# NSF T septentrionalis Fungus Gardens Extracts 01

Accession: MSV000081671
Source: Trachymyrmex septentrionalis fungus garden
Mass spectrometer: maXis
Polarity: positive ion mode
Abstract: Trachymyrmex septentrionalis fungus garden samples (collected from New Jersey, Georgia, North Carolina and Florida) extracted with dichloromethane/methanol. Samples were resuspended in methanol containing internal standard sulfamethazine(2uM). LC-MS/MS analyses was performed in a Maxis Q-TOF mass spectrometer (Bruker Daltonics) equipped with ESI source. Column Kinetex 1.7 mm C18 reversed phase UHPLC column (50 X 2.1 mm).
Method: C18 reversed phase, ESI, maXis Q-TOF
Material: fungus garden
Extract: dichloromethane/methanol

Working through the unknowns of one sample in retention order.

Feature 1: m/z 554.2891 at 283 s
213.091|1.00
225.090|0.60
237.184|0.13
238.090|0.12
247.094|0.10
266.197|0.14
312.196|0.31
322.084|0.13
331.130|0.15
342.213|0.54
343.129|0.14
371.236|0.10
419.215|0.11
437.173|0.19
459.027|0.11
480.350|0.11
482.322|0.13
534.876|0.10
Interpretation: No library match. Ranked ion formulas (unconfirmed): C27H44N3O7S+ (score 0.15, explains 73%).

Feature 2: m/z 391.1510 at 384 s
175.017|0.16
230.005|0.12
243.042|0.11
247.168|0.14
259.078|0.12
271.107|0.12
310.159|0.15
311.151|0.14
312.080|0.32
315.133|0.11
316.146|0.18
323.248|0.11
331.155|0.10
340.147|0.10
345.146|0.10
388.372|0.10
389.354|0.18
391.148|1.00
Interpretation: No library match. No confident formula. Mass differences fit CH2O2 to 345.146.

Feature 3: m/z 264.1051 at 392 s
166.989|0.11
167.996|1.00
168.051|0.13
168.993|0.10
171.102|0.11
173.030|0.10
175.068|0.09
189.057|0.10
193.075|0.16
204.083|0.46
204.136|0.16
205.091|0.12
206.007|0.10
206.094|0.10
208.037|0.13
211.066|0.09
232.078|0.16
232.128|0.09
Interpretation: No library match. No confident formula. Mass differences fit CH4O to 232.078, C2H4O2 to 204.083.

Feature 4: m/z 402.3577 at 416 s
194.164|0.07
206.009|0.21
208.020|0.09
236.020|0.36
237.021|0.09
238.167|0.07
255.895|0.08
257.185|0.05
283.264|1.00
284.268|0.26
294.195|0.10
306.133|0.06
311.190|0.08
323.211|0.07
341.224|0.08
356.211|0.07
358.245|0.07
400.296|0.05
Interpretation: Ion formula probably C23H48NO4+.
Fragment ions: 283.264 C18H35O2+

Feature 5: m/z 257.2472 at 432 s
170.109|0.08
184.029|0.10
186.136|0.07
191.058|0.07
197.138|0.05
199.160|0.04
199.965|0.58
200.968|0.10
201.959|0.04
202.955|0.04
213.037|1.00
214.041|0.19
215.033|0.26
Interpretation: Ion formula probably C16H33O2+. Some main peaks are unassigned, so the spectrum may be mixed.

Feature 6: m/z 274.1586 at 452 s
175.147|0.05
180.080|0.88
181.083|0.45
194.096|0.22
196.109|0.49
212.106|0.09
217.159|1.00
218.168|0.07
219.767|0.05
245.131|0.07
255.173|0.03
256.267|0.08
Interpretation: The ion is C20H20N+. A better scan would help confirm this. Some main peaks are unassigned, so the spectrum may be mixed.

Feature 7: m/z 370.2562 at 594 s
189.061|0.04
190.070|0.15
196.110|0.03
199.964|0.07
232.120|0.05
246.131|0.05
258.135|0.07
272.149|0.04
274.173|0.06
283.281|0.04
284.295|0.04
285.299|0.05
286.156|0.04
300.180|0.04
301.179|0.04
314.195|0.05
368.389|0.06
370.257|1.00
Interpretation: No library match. No confident formula. Mass differences fit C4H8 to 314.195.

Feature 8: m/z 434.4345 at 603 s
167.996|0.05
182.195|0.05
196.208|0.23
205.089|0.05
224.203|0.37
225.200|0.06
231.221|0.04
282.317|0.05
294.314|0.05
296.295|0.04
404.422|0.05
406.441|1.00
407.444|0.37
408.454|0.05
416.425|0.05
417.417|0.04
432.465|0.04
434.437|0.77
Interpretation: Ion formula probably C29H56NO+.
Fragment ions: 434.437 C29H56NO+ (precursor); 416.425 C29H54N+ (loss of H2O); 406.441 C28H56N+ (loss of CO); 294.314 C20H40N+; 282.317 C19H40N+

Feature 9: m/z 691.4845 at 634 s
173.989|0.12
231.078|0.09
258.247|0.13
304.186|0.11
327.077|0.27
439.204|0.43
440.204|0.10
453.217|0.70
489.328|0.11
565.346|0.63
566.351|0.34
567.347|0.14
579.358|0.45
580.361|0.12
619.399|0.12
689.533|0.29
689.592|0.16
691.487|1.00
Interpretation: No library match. Ranked ion formulas (unconfirmed): C44H68O4P+ (score 0.11, explains 63%).

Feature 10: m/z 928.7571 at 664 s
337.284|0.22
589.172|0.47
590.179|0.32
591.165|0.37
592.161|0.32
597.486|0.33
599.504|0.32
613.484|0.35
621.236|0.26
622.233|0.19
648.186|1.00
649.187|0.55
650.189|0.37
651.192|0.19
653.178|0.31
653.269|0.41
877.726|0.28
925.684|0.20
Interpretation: Ion formula probably C57H102NO8+. This spectrum alone may not be enough to confirm it. Some main peaks are unassigned, so the spectrum may be mixed.

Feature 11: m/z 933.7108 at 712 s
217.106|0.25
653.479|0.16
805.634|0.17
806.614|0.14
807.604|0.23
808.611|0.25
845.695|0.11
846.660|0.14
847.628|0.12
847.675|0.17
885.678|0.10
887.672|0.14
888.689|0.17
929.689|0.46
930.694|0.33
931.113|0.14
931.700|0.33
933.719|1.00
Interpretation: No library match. No confident formula. Mass differences fit CH3NO to 888.689, C2H6O to 887.672.

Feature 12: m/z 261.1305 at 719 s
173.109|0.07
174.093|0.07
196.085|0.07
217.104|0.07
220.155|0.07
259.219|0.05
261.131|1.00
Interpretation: Likely pentaethylene glycol, OCCOCCOCCOCCOCCO (C10H22O6, [M+Na]+).

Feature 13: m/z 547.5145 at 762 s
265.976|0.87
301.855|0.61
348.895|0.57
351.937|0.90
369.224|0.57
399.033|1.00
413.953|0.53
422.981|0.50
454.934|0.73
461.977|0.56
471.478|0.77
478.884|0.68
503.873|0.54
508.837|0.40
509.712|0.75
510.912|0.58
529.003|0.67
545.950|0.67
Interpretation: Reads as inorganic or metal-containing ion.

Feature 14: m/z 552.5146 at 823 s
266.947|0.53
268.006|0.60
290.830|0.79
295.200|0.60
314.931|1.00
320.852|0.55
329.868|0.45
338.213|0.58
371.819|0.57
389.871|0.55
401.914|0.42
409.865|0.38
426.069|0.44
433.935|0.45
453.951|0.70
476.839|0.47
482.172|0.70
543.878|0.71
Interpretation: Reads as inorganic or metal-containing ion.
